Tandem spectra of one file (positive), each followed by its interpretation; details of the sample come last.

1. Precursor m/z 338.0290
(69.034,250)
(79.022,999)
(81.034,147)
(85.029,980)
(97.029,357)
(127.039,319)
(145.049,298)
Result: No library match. No confident formula. Low-mass fragments fit 145.049 C6H9O4+, 127.039 C6H7O3+, 97.029 C5H5O2+, 85.029 C4H5O2+, 81.034 C5H5O+, 69.034 C4H5O+.

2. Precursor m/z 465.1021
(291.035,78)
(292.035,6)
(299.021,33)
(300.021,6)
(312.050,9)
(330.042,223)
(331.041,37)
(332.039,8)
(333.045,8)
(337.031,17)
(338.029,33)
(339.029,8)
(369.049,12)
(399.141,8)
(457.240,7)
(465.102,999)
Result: Ion formula C21H21O12+; adduct and structure open. This scan alone may not settle the call.

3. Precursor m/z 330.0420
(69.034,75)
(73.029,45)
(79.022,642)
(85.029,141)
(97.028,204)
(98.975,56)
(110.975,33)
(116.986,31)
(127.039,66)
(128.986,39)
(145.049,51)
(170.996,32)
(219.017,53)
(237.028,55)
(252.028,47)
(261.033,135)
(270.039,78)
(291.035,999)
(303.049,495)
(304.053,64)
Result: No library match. No confident formula. Low-mass fragments fit 145.049 C6H9O4+, 127.039 C6H7O3+, 97.028 C5H5O2+, 85.029 C4H5O2+, 69.034 C4H5O+.
